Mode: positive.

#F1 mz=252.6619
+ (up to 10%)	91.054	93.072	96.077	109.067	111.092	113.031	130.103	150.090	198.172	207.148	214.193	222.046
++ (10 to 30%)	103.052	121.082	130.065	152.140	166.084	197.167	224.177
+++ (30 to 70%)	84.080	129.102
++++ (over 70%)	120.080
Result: No annotation. Observed at 212 s.

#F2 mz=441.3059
+ (up to 10%)	102.057	113.069	155.082 [C7H11N2O2+]	169.133 [C9H17N2O+]	183.151	195.117	201.079	201.123 [C9H17N2O3+]	211.147 [C16H19+]	217.110	223.153 [C10H23O5+]	278.124
++ (10 to 30%)	86.097 [C5H12N+]	110.071 [C5H8N3+]	120.081 [C8H10N+]	129.102 [C6H13N2O+]	136.075 [C8H10NO+]	187.143 [C9H19N2O2+]	199.180 [C11H23N2O+]	216.142	229.154 [C11H21N2O3+]
++++ (over 70%)	215.139 [C10H19N2O3+]
Result: Ion C22H41N4O5+, likely [M+H]+ of C22H40N4O5; structure open. This scan alone may not settle the call. (p = 0.90). Observed at 215 s.

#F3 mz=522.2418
+ (up to 10%)	157.058	197.128 [C10H17N2O2+]
++ (10 to 30%)	86.096 [C5H12N+]	104.053 [C4H10NS+]	110.070 [C5H8N3+]	120.080 [C8H10N+]	129.104	136.075 [C8H10NO+]	150.058 [C5H12NO2S+]	159.092	171.110	189.069	199.052 [C8H11N2O2S+]	201.121	243.148 [C15H19N2O+]	263.140	345.195 [C15H29N4O3S+]
+++ (30 to 70%)	127.087 [C6H11N2O+]
++++ (over 70%)	143.117 [C7H15N2O+]	175.090 [C7H15N2OS+]	203.085	260.105
Result: Best ion formula, uncertain: C21H40N5O6S2+. (p = 0.69). Observed at 215 s.

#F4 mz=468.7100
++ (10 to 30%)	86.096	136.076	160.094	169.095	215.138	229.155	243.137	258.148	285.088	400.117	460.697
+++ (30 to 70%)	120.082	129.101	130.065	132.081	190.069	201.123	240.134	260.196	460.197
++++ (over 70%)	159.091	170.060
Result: Small ions: 159.091 C10H11N2+, 136.076 C8H10NO+, 132.081 C9H10N+, 130.065 C9H8N+, 86.096 C5H12N+. Possible markers: 159.091 (tryptophan immonium), 136.076 (tyrosine immonium), 130.065 (indole methylene). Observed at 215 s.

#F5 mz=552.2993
++ (10 to 30%)	203.138 [C9H19N2O3+]
+++ (30 to 70%)	86.097 [C5H12N+]	110.070 [C5H8N3+]	136.077	155.080 [C7H11N2O2+]	157.097 [C7H13N2O2+]	159.089	173.089	186.124 [C8H16N3O2+]	201.123 [C9H17N2O3+]	215.140 [C13H17N3+•]	229.153 [C11H21N2O3+]	230.150 [C10H20N3O3+]	254.150 [C12H20N3O3+]	295.165 [C15H23N2O4+]	325.151 [C14H21N4O5+]	371.224 [C24H27N4+]	468.364
++++ (over 70%)	120.081 [C8H10N+]	129.103 [C6H13N2O+]	258.146	297.154
Result: Best ion formula, uncertain: C26H42N5O8+. This scan alone may not settle the call. (p = 0.60). Observed at 215 s.

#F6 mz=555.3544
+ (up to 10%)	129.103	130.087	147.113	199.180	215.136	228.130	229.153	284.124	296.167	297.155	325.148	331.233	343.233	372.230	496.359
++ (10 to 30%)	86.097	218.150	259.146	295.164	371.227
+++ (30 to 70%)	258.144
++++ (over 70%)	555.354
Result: Small ions: 130.087 C6H12NO2+, 129.103 C6H13N2O+, 86.097 C5H12N+. Possible markers: 86.097 (leucine or isoleucine immonium). Observed at 220 s.

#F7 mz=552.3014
++ (10 to 30%)	120.080 [C8H10N+]	129.101 [C6H13N2O+]	130.086 [C6H12NO2+]	136.076	145.059	147.112 [C6H15N2O2+]	182.082	199.180 [C11H23N2O+]	201.121	215.138 [C10H19N2O3+]	218.149 [C9H20N3O3+]	225.168	230.151	259.149	284.123 [C12H18N3O5+]	295.165 [C15H23N2O4+]	297.154	383.276	468.363	496.361
+++ (30 to 70%)	86.097 [C5H12N+]
++++ (over 70%)	258.144 [C11H20N3O4+]
Result: Best ion formula, uncertain: C26H42N5O8+. (p = 0.56). Observed at 220 s.

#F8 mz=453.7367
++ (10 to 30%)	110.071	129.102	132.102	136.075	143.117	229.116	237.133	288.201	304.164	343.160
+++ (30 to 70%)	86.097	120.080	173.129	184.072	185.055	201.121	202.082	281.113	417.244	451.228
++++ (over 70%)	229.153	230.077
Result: Small ions: 136.075 C8H10NO+, 132.102 C6H14NO2+, 120.080 C8H10N+, 86.097 C5H12N+. Possible markers: 136.075 (tyrosine immonium), 120.080 (phenylalanine immonium). Observed at 220 s.

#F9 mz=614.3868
+ (up to 10%)	281.157 [C8H21N6O5+]	300.172	356.231	385.222 [C20H33O7+]	455.297	484.295
++ (10 to 30%)	86.096 [C5H12N+]	101.071 [C4H9N2O+]	172.108 [C7H14N3O2+]	185.129	200.103 [C8H14N3O3+]	215.140 [C13H17N3+•]	242.149 [C11H20N3O3+]	243.135 [C12H15N6+]	299.170	314.191	341.181 [C15H25N4O5+]	370.208 [C16H28N5O5+]	483.292
+++ (30 to 70%)	157.134 [C8H17N2O+]	384.224 [C17H30N5O5+]
++++ (over 70%)	313.186
Result: [M+H]+ of C28H51N7O8; a weak lead is CCC(C)C(NC(=O)C(NC(=O)C(C)NC(=O)C(C)N)C(C)C)C(=O)NC(CCC(N)=O)C(=O)NC(CC(C)C)C(=O)O or something close to it. (p = 0.51). Observed at 222 s.

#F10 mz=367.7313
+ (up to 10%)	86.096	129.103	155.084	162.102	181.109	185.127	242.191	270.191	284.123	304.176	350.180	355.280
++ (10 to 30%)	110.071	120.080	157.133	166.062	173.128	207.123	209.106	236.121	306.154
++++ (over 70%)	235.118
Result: Small ions: 157.133 C8H17N2O+, 120.080 C8H10N+, 110.071 C5H8N3+, 86.096 C5H12N+. Possible markers: 110.071 (histidine immonium). Observed at 222 s.

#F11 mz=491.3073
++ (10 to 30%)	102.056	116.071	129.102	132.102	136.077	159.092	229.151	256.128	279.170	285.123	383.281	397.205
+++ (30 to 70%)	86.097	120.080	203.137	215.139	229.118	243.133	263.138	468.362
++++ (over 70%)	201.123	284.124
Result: Small ions: 132.102 C6H14NO2+, 129.102 C6H13N2O+, 120.080 C8H10N+, 116.071 C5H10NO2+. Possible markers: 120.080 (phenylalanine immonium). Observed at 222 s.

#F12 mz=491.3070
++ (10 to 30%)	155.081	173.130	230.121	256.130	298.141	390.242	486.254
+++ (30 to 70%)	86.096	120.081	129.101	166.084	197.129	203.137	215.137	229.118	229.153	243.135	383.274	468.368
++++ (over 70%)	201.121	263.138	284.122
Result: Small ions: 155.081 C7H11N2O2+, 120.081 C8H10N+, 86.096 C5H12N+. Possible markers: 120.081 (phenylalanine immonium), 86.096 (leucine or isoleucine immonium). Observed at 223 s.

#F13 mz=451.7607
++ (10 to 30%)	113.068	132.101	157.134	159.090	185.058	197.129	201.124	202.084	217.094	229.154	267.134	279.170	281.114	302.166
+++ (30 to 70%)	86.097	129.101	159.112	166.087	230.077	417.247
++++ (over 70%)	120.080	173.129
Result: Small ions: 157.134 C8H17N2O+, 86.097 C5H12N+. Observed at 224 s.

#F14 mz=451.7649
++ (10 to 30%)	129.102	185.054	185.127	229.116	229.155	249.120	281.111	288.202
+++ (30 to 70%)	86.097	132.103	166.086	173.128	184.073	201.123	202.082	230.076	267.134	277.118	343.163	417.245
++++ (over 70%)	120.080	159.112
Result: Small ions: 173.128 C8H17N2O2+, 166.086 C9H12NO2+, 120.080 C8H10N+, 86.097 C5H12N+. Possible markers: 120.080 (phenylalanine immonium). Observed at 225 s.

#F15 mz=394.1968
+ (up to 10%)	102.057	103.054 [C8H7+]	110.070	147.110	202.123 [C13H16NO+]	231.108	232.135
++ (10 to 30%)	113.110	121.085	130.062	138.090 [C8H12NO+]	141.106	144.082	156.102 [C8H14NO2+]	166.086 [C9H12NO2+]	173.089	183.118	235.107 [C12H15N2O3+]
+++ (30 to 70%)	86.097	129.103 [C6H13N2O+]
++++ (over 70%)	120.080 [C8H10N+]	201.124
Result: Ion C19H28N3O6+, likely [M+H]+ of C19H27N3O6; structure open. This scan alone may not settle the call. (p = 0.92). Observed at 226 s.
Structure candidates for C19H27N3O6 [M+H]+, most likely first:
- Asp-Phe-Ile, CCC(C)C(NC(=O)C(Cc1ccccc1)NC(=O)C(N)CC(=O)O)C(=O)O (0.07)
- Asp-Phe-Leu, CC(C)CC(NC(=O)C(Cc1ccccc1)NC(=O)C(N)CC(=O)O)C(=O)O (0.05)
- other (0.88)

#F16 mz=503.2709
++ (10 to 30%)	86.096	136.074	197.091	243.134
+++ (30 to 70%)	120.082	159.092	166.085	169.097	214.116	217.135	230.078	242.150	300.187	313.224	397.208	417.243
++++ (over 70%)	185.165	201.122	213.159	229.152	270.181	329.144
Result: Small ions: 86.096 C5H12N+. Possible markers: 86.096 (leucine or isoleucine immonium). Observed at 227 s.

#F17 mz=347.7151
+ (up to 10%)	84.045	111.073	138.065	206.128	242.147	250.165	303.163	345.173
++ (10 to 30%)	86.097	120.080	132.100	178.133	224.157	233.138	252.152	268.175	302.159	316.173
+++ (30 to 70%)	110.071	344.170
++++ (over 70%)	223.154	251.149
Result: Small ions: 138.065 C6H8N3O+, 120.080 C8H10N+, 110.071 C5H8N3+, 86.097 C5H12N+. Possible markers: 110.071 (histidine immonium), 86.097 (leucine or isoleucine immonium). Observed at 227 s.

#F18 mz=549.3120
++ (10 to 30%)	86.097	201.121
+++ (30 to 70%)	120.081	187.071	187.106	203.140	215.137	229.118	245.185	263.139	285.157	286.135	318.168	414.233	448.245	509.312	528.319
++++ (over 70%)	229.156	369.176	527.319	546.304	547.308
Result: Small ions: 120.081 C8H10N+, 86.097 C5H12N+. Possible markers: 120.081 (phenylalanine immonium), 86.097 (leucine or isoleucine immonium). Observed at 227 s.

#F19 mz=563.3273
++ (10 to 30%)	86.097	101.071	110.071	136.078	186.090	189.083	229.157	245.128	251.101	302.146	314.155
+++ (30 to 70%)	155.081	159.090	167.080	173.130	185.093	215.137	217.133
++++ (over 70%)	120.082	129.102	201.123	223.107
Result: Small ions: 129.102 C6H13N2O+, 110.071 C5H8N3+, 101.071 C4H9N2O+, 86.097 C5H12N+. Possible markers: 110.071 (histidine immonium), 86.097 (leucine or isoleucine immonium). Observed at 228 s.

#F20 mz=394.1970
++ (10 to 30%)	86.096 [C5H12N+]	112.085	129.098	132.080 [C9H10N+]	141.101 [C7H13N2O+]	145.095	147.113 [C6H15N2O2+]	159.091 [C10H11N2+]	166.083	173.092 [C7H13N2O3+]	175.117	183.114	195.149 [C11H19N2O+]	202.123 [C13H16NO+]	209.095 [C15H13O+]	215.146	269.119	283.123
+++ (30 to 70%)	121.085	156.099
++++ (over 70%)	120.081 [C8H10N+]	201.123 [C9H17N2O3+]
Result: Ion C19H28N3O6+, likely [M+H]+ of C19H27N3O6; structure open. (p = 0.82). Observed at 231 s.
Structure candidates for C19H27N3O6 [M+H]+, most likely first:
- Asp-Leu-Phe, CC(C)CC(NC(=O)C(N)CC(=O)O)C(=O)NC(Cc1ccccc1)C(=O)O (0.31)
- Leu-Asp-Phe, CC(C)CC(N)C(=O)NC(CC(=O)O)C(=O)NC(Cc1ccccc1)C(=O)O (0.08)
- Asp-Ile-Phe, CCC(C)C(NC(=O)C(N)CC(=O)O)C(=O)NC(Cc1ccccc1)C(=O)O (0.06)
- Glu-Val-Phe, CC(C)C(NC(=O)C(N)CCC(=O)O)C(=O)NC(Cc1ccccc1)C(=O)O (0.05)
- other (0.50)

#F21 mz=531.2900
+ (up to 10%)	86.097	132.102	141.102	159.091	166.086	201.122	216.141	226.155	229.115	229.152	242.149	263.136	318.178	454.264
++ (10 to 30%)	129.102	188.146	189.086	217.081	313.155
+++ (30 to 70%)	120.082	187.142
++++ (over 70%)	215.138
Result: Small ions: 159.091 C10H11N2+, 141.102 C7H13N2O+, 132.102 C6H14NO2+, 86.097 C5H12N+. Observed at 232 s.

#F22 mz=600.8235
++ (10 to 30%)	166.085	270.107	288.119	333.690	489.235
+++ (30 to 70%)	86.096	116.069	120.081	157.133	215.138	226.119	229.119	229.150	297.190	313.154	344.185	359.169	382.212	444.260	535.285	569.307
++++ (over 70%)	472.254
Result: Small ions: 120.081 C8H10N+, 86.096 C5H12N+. Possible markers: 120.081 (phenylalanine immonium), 86.096 (leucine or isoleucine immonium). Observed at 232 s.

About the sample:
Sample origin: Homo sapiens
Instrument: maXis
Preparation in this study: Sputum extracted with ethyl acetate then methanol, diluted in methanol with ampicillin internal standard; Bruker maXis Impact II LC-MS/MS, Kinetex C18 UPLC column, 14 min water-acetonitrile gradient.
Material: sputum
Method: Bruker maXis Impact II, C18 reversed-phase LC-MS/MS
Extract: ethyl acetate and methanol
Clinical group: cystic fibrosis
Title: Longitudinal CF Sputum Samples
Keywords: Cystic Fibrosis
